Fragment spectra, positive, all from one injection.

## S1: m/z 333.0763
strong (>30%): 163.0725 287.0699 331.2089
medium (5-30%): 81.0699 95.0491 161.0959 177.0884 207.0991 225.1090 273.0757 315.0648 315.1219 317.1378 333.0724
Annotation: Ion formula C20H13O5+; adduct and structure open. A better scan would help confirm this. Some main peaks are unassigned, so the spectrum may be mixed. Retention time: 3.7 min.

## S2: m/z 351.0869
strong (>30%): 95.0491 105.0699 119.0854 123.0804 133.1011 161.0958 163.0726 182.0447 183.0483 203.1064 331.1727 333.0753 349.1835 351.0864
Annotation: Tentative composition C20H15O6+. A better scan would help confirm this. Retention time: 3.7 min.

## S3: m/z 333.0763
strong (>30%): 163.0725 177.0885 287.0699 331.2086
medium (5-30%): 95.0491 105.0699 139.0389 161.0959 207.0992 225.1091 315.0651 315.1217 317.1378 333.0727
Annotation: Tentative composition C20H13O5+. A better scan would help confirm this. Retention time: 3.7 min.

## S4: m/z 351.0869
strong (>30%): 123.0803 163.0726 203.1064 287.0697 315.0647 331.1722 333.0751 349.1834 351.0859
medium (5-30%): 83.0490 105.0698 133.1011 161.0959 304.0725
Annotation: Likely formula C20H14O6 ([M+H]+, ion C20H15O6+). Retention time: 3.7 min.

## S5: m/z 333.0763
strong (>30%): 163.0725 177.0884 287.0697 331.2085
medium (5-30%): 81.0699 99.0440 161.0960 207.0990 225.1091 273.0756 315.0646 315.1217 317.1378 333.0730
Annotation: Ion formula C20H13O5+; adduct and structure open. A better scan would help confirm this. Some main peaks are unassigned, so the spectrum may be mixed. Retention time: 3.7 min.

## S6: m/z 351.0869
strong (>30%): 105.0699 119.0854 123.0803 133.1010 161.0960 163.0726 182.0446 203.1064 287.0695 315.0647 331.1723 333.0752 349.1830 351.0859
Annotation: Tentative composition C20H15O6+. A better scan would help confirm this. Retention time: 3.7 min.

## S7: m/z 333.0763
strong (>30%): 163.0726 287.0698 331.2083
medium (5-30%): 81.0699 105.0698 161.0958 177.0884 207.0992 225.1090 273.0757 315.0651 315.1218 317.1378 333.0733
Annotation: Ion formula C20H13O5+; adduct and structure open. A better scan would help confirm this. Some main peaks are unassigned, so the spectrum may be mixed. Retention time: 3.7 min.

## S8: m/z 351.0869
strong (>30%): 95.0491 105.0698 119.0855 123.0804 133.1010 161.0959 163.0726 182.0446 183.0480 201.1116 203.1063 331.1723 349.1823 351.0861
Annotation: Ion formula C20H15O6+; adduct and structure open. A better scan would help confirm this. Retention time: 3.7 min.

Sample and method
Instrument: Q Exactive
Method: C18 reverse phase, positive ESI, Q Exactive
Run type: pooled QC
Title: Chemical and Genetic Fungal Diversity
Repository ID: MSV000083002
